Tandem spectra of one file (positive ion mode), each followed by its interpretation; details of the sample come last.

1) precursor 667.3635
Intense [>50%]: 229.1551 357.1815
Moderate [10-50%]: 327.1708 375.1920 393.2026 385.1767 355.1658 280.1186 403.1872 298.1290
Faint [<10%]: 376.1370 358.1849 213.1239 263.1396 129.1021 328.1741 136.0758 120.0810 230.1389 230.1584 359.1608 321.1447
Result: Tentative composition C29H52N6NaO10+. This scan alone may not settle the call. (p = 0.52). It comes off at 2.9 min.
Peaks: 136.0758 C8H10NO+; 213.1239 C10H17N2O3+; 229.1551 C11H21N2O3+; 230.1389 C11H20NO4+; 263.1396 C14H19N2O3+; 327.1708 C19H23N2O3+; 375.1920 C20H27N2O5+; 376.1370 C17H23NNaO7+; 393.2026 C20H29N2O6+

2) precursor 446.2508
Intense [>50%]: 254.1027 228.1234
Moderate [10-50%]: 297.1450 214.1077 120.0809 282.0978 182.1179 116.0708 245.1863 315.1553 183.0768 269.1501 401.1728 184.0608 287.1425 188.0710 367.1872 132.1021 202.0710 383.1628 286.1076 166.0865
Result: C20H36N3O8+; most likely C20H35N3O8 as [M+H]+. No structure assigned. (p = 0.81). It comes off at 3.5 min.
Peaks: 116.0708 C5H10NO2+; 132.1021 C6H14NO2+; 166.0865 C9H12NO2+; 182.1179 C10H16NO2+; 183.0768 C8H11N2O3+; 184.0608 C8H10NO4+; 188.0710 C11H10NO2+; 202.0710 C8H12NO5+; 214.1077 C10H16NO4+; 228.1234 C11H18NO4+; 245.1863 C12H25N2O3+; 254.1027 C12H16NO5+; 269.1501 C13H21N2O4+; 297.1450 C14H21N2O5+; 315.1553 C14H23N2O6+; 367.1872 C18H27N2O6+

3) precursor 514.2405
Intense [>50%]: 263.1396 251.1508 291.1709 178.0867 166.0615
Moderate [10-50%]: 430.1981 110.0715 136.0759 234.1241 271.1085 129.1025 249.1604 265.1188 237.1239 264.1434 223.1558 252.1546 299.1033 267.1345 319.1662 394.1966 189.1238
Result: By mass alone: 136.0759 C8H10NO+, 110.0715 C5H8N3+. It comes off at 2.3 min.

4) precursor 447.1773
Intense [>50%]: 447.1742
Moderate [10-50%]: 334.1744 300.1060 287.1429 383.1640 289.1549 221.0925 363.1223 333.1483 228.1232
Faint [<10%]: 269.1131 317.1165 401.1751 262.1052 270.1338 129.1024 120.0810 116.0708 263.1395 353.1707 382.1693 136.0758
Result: By mass alone: 136.0758 C8H10NO+, 116.0708 C5H10NO2+. It comes off at 2.9 min.

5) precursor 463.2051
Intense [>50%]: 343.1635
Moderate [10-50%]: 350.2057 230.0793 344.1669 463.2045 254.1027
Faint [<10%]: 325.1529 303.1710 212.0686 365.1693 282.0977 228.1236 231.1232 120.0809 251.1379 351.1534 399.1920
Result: C21H32N2NaO8+; most likely C21H32N2O8 as [M+Na]+. No structure assigned. (p = 0.70). It comes off at 3.6 min.
Peaks: 212.0686 C11H11NNaO2+; 228.1236 C11H18NO4+; 230.0793 C11H13NNaO3+; 231.1232 C11H19O5+; 254.1027 C12H16NO5+; 282.0977 C13H16NO6+; 303.1710 C17H23N2O3+; 325.1529 C17H22N2NaO3+; 343.1635 C17H24N2NaO4+; 351.1534 C15H24N2NaO6+; 365.1693 C16H26N2NaO6+; 463.2045 precursor

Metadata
Source: Methylibium sp. YR605
Instrument: Q Exactive
Medium: R2A
Strain: Methylibium sp. YR605
Method: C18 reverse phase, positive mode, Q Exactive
Extract: methanol-water (1:1)
Material: culture supernatant
Project: Populus trees 153 microbial isolates
Keywords: Populus tree, Plant-microbiome
Accession: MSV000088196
